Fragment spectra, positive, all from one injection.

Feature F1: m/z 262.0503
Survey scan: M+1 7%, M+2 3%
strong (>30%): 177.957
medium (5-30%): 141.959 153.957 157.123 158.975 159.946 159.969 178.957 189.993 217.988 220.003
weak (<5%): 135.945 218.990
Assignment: Probably not a sample metabolite as such: iron adduct ion, FeC9H18O5+. Estimated probability 0.86. It comes off at 52.3 min. CE 30.

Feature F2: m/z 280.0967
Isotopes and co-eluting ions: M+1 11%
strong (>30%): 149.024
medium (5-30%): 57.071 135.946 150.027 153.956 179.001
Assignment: Ranked ion formulas (unconfirmed): C17H14NO3+ 0.47. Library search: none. It comes off at 52.3 min. CE 30.

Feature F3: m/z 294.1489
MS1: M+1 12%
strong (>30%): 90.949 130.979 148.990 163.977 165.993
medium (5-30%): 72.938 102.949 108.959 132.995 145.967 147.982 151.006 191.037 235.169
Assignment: Probably not a sample metabolite as such: iron adduct ion, FeC12H30O4+. Estimated probability 0.83. It comes off at 52.3 min. CE 30.

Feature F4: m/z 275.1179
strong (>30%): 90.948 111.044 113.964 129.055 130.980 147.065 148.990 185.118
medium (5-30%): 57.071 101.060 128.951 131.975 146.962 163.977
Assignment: Probably not a sample metabolite as such: iron adduct ion, FeC11H25NO3+. Estimated probability 0.91. It comes off at 52.3 min. CE 30.

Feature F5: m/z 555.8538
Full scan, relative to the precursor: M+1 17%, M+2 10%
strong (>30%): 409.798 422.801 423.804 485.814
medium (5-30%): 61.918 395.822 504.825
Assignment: Likely inorganic or metal-containing ion. Estimated probability 0.80. It comes off at 52.4 min. CE 30.

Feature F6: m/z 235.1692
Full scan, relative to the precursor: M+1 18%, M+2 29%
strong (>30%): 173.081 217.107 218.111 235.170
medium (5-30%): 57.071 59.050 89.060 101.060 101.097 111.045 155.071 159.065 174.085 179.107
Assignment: Ion formula probably C15H23O2+. The call may need more than this one scan. Some main peaks are unassigned, so the spectrum may be mixed. It comes off at 52.4 min. CE 30.

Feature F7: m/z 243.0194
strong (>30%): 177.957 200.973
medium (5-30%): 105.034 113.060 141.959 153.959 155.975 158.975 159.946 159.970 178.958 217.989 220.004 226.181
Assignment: Likely inorganic or metal-containing ion. Estimated probability 0.80. It comes off at 52.4 min. CE 30.

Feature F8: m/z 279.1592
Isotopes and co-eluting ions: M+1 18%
strong (>30%): 149.024 [C8H5O3+]
medium (5-30%): 57.071 [C4H9+] 135.946 150.027 153.956
weak (<5%): 179.000 209.081 [C11H13O4+ loss of C5H10]
Assignment: Ion formula probably C16H23O4+. The call may need more than this one scan. Estimated probability 0.80. It comes off at 52.5 min. CE 30.
Ranked candidates for C16H22O4 [M+H]+: Dibutyl phthalate, CCCCOC(=O)c1ccccc1C(=O)OCCCC: 0.30 | Diisobutyl phthalate, CC(C)COC(=O)c1ccccc1C(=O)OCC(C)C: 0.07 | other: 0.63

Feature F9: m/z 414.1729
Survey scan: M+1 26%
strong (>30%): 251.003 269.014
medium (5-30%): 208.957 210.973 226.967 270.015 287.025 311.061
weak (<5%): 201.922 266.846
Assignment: Probably not a sample metabolite as such: iron adduct ion, FeC16H38O6S+. Estimated probability 0.77. It comes off at 52.5 min. CE 30.

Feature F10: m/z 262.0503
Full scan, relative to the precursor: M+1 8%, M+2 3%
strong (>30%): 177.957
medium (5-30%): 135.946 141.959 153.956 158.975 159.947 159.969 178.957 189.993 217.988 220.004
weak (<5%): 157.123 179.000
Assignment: Probably not a sample metabolite as such: iron adduct ion, FeC9H18O5+. Estimated probability 0.86. It comes off at 52.5 min. CE 30.

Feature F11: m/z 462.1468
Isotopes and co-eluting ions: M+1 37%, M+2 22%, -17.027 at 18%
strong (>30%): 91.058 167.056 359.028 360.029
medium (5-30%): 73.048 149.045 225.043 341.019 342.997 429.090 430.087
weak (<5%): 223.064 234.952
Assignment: Likely siloxane background ion. Estimated probability 0.95. It comes off at 52.6 min. CE 30.

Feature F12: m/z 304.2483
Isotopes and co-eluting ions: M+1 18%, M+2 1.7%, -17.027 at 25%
strong (>30%): 111.117 [C8H15+]
medium (5-30%): 69.071 [C5H9+] 112.121 199.170 [C12H23O2+]
Assignment: Likely 2,2,4-Trimethyl-1,3-pentadienol diisobutyrate, CC(C)C(=O)OCC(C)(C)C(OC(=O)C(C)C)C(C)C (C16H30O4, [M+NH4]+). Estimated probability 0.87. It comes off at 52.6 min. CE 30.
Ranked candidates for C16H30O4 [M+NH4]+: 2,2,4-Trimethyl-1,3-pentadienol diisobutyrate, CC(C)C(=O)OCC(C)(C)C(OC(=O)C(C)C)C(C)C: 0.87 | (3-butanoyloxy-2,2,4-trimethylpentyl) butanoate, CCCC(=O)OCC(C)(C)C(OC(=O)CCC)C(C)C: 0.04 | other: 0.09

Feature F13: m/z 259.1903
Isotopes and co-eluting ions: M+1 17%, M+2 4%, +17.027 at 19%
strong (>30%): 101.060 [C5H9O2+] 111.045 [C6H7O2+] 129.055 [C6H9O3+] 147.065 [C6H11O4+]
medium (5-30%): 57.071 [C4H9+] 69.071 [C5H9+] 111.117 [C8H15+] 113.060 [C6H9O2+] 130.059 133.951 167.072 175.962 185.118 [C10H17O3+ loss of C4H10O] 203.128 [C10H19O4+ loss of C4H8]
Assignment: Ion C14H27O4+, likely [M+H]+ of C14H26O4; structure open. Likely class: Fatty Acyls. Estimated probability 0.95. It comes off at 52.6 min. CE 30.
Ranked candidates for C14H26O4 [M+H]+: dibutyladipate, CCCCOC(=O)CCCCC(=O)OCCCC: 0.30 | Diisobutyl adipate, CC(C)COC(=O)CCCCC(=O)OCC(C)C: 0.06 | other: 0.64

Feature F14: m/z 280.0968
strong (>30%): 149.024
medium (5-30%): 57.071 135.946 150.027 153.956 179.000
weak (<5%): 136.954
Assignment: Ranked ion formulas (unconfirmed): C17H14NO3+ 0.59. Top candidate: [M+H]+ of C17H13NO3. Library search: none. The spectrum may be mixed. It comes off at 52.6 min. CE 30.

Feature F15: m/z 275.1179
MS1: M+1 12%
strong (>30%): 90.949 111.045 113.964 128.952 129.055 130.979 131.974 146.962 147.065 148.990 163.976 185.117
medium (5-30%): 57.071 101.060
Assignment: Probably not a sample metabolite as such: iron adduct ion, FeC11H25NO3+. Estimated probability 0.91. It comes off at 52.6 min. CE 30.

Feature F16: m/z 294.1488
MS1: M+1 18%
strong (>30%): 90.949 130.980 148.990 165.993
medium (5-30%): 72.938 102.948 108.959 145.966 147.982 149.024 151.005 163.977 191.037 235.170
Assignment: Probably not a sample metabolite as such: iron adduct ion, FeC12H30O4+. Estimated probability 0.83. It comes off at 52.6 min. CE 30.

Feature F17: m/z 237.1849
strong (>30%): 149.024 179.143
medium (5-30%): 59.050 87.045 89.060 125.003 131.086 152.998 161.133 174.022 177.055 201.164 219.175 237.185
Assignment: Ion C15H25O2+, likely [M+H]+ of C15H24O2; structure open. Some main peaks are unassigned, so the spectrum may be mixed. The spectrum may be mixed. It comes off at 52.6 min. CE 30.

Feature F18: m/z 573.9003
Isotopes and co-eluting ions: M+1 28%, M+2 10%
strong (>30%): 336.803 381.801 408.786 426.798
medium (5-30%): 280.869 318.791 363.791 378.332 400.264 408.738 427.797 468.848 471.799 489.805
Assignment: Likely inorganic or metal-containing ion. Estimated probability 0.80. It comes off at 52.7 min. CE 30.

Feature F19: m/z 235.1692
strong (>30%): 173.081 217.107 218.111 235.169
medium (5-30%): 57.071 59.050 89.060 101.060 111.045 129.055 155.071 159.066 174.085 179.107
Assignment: Ion formula probably C15H23O2+. The call may need more than this one scan. Some main peaks are unassigned, so the spectrum may be mixed. The spectrum may be mixed. It comes off at 52.7 min. CE 30.

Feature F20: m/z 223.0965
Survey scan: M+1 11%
strong (>30%): 149.024 [C8H5O3+ loss of C4H10O]
medium (5-30%): 87.045 [C4H7O2+] 89.061 [C4H9O2+] 97.008 101.097 107.071 [C4H11O3+] 150.027 151.097 163.039 [C9H7O3+ loss of C3H8O] 177.055 [C10H9O3+ loss of C2H6O]
weak (<5%): 57.071 [C4H9+] 163.133 207.159 209.081 [C11H13O4+ loss of CH2]
Assignment: Likely Diethyl phthalate, CCOC(=O)c1ccccc1C(=O)OCC (C12H14O4, [M+H]+). Estimated probability 0.85. It comes off at 52.7 min. CE 30.
Ranked candidates for C12H14O4 [M+H]+: Diethyl phthalate, CCOC(=O)c1ccccc1C(=O)OCC: 0.85 | other: 0.15

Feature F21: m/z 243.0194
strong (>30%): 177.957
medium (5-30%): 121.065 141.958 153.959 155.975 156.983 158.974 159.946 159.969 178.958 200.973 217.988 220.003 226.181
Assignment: Likely inorganic or metal-containing ion. Estimated probability 0.80. It comes off at 52.7 min. CE 30.

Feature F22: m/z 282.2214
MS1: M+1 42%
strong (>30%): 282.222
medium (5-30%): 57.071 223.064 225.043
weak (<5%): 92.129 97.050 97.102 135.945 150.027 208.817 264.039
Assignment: Likely siloxane background ion. This scan alone may not settle the call. Estimated probability 0.93. It comes off at 52.7 min. CE 30.

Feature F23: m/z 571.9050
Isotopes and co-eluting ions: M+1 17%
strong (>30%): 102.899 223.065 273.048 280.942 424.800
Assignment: Likely inorganic or metal-containing ion. Estimated probability 0.65. It comes off at 52.7 min. CE 30.

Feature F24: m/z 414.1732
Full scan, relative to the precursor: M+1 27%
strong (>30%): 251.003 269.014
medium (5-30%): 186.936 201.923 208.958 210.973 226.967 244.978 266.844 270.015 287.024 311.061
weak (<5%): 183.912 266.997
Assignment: Probably not a sample metabolite as such: iron adduct ion, FeC16H38O6S+. Estimated probability 0.77. It comes off at 52.8 min. CE 30.

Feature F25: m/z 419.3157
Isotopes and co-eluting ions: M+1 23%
strong (>30%): 57.071 [C4H9+] 71.086 [C5H11+] 85.102 [C6H13+] 149.024 [C8H5O3+]
medium (5-30%): 226.177 236.822
Assignment: Ion C26H43O4+, likely [M+H]+ of C26H42O4; structure open. Estimated probability 0.98. It comes off at 52.8 min. CE 30.
Ranked candidates for C26H42O4 [M+H]+: Diisononyl phthalate, CC(C)CCCCCCOC(=O)c1ccccc1C(=O)OCCCCCCC(C)C: 0.30 | Bis(3,5,5-trimethylhexyl) phthalate, CC(CCOC(=O)c1ccccc1C(=O)OCCC(C)CC(C)(C)C)CC(C)(C)C: 0.05 | bis(2,4-dimethylheptyl) benzene-1,2-dicarboxylate, CCCC(C)CC(C)COC(=O)c1ccccc1C(=O)OCC(C)CC(C)CCC: 0.03 | other: 0.62

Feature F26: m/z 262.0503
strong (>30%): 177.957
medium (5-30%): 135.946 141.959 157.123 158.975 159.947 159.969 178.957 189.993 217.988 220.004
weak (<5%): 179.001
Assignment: Probably not a sample metabolite as such: iron adduct ion, FeC9H18O5+. Estimated probability 0.86. It comes off at 52.8 min. CE 30.

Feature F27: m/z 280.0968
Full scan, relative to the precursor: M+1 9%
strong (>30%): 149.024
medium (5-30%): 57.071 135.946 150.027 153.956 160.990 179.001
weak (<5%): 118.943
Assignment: Ranked ion formulas (unconfirmed): C17H14NO3+ 0.38. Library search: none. It comes off at 52.9 min. CE 30.

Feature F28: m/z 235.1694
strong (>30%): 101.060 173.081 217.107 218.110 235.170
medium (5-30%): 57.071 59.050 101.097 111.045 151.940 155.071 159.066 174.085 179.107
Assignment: Composition C15H23O2+; not identified further. Another ion of the same compound would help confirm this. Some main peaks are unassigned, so the spectrum may be mixed. It comes off at 52.9 min. CE 30.

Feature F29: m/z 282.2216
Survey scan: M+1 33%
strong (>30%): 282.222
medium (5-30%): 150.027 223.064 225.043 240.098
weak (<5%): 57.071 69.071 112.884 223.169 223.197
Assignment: Likely siloxane background ion. This scan alone may not settle the call. Estimated probability 0.93. It comes off at 53.0 min. CE 30.

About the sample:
Study organism: Reticulitermes speratus
Instrument: Q Exactive
Run details: isolate: QF_MT552; tissue: Queen food; organism: Reticulitermes speratus
Accession: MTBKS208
